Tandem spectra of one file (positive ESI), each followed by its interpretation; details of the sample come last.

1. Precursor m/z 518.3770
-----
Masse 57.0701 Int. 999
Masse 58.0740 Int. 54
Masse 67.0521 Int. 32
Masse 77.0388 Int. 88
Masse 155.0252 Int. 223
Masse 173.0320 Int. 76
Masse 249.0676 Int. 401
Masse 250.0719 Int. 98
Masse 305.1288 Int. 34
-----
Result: Ion C31H53NO3P+, likely [M+NH4]+ of C31H49O3P; structure open. Likely class: Benzene and substituted derivatives. (p = 0.85). Elutes at 3.1 min.

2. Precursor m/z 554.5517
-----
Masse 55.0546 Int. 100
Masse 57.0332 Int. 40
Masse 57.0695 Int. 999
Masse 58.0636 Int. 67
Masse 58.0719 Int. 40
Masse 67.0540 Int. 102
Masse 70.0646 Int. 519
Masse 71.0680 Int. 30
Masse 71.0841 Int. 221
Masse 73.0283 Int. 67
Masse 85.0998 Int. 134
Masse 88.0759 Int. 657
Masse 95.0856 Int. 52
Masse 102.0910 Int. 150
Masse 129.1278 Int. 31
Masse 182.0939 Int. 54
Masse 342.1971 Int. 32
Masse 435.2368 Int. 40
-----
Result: Tentative composition C35H72NO3+. (p = 0.88). Elutes at 2.8 min.

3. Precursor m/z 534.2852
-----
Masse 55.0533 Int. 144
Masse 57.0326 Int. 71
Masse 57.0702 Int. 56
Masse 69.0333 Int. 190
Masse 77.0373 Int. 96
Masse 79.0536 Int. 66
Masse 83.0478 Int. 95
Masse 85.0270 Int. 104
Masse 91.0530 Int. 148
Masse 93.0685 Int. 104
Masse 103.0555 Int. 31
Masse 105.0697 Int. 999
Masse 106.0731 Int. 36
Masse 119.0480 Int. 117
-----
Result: By mass alone: 105.0697 C8H9+, 57.0702 C4H9+, 57.0326 C3H5O+, 55.0533 C4H7+. Elutes at 2.6 min.

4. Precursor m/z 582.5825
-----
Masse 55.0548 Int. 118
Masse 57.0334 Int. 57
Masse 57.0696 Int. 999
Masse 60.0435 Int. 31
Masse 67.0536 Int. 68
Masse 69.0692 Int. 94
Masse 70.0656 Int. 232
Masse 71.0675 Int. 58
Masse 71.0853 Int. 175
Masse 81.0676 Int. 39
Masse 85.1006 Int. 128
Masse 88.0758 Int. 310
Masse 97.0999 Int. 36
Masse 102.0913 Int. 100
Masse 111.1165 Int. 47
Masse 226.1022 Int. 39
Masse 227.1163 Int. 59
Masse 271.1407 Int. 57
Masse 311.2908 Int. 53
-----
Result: By mass alone: 88.0758 C4H10NO+, 85.1006 C6H13+, 71.0853 C5H11+, 70.0656 C4H8N+, 57.0696 C4H9+. Commonly read as 70.0656 (proline immonium), though other structures fit. Ranked ion formulas (unconfirmed): C37H76NO3+, score 0.55. Top candidate: [M+H]+ of C37H75NO3. Elutes at 2.9 min.

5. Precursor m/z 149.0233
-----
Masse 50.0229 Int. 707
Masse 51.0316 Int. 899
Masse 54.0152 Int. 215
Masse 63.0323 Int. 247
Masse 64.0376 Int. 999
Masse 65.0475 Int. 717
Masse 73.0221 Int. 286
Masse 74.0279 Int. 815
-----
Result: Tentative composition C8H5O3+. Much of the strong signal is not assigned to this ion. Elutes at 3.0 min.

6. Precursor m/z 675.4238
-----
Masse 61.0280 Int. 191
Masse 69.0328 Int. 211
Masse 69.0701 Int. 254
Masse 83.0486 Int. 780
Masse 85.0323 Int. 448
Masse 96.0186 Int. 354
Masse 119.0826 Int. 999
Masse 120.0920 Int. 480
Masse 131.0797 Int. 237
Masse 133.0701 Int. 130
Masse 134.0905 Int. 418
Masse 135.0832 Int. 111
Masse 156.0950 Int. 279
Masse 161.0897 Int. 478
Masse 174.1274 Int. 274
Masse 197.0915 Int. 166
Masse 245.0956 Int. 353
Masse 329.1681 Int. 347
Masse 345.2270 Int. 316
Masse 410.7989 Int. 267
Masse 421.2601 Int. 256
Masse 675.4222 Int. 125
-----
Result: By mass alone: 131.0797 C5H11N2O2+, 69.0701 C5H9+, 61.0280 C2H5O2+. Elutes at 3.2 min.

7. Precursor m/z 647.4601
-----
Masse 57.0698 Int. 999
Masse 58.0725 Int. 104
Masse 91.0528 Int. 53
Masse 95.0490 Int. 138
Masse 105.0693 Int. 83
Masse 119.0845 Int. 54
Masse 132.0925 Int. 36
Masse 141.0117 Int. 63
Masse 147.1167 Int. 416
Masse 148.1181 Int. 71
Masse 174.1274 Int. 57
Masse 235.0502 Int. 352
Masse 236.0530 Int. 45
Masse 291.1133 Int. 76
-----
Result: Tentatively Irgafos 168, CC(C)(C)c1ccc(OP(Oc2ccc(C(C)(C)C)cc2C(C)(C)C)Oc2ccc(C(C)(C)C)cc2C(C)(C)C)c(C(C)(C)C)c1 (C42H63O3P, [M+H]+). (p = 0.53). Elutes at 2.9 min.
Chance of each structure for C42H63O3P [M+H]+: Irgafos 168, CC(C)(C)c1ccc(OP(Oc2ccc(C(C)(C)C)cc2C(C)(C)C)Oc2ccc(C(C)(C)C)cc2C(C)(C)C)c(C(C)(C)C)c1 (53%); none of these (47%)

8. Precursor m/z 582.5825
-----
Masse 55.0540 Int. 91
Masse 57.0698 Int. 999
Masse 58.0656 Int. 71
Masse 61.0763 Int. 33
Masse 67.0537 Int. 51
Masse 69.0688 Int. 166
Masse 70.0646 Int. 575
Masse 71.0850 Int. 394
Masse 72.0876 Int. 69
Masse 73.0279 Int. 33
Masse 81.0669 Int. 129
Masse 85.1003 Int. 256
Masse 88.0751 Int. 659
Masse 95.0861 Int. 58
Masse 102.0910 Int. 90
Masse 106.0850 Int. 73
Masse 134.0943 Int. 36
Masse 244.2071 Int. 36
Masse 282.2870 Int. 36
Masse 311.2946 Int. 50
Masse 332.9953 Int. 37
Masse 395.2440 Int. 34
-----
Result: By mass alone: 88.0751 C4H10NO+, 85.1003 C6H13+, 71.0850 C5H11+, 70.0646 C4H8N+, 57.0698 C4H9+. Commonly read as 70.0646 (proline immonium), though other structures fit. Ranked ion formulas (unconfirmed): C37H76NO3+, score 0.57. Top candidate: [M+H]+ of C37H75NO3. Elutes at 3.3 min.

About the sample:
Source: Antarctic bacteria
Instrument: Agilent QTOF
Medium: IMA
Title: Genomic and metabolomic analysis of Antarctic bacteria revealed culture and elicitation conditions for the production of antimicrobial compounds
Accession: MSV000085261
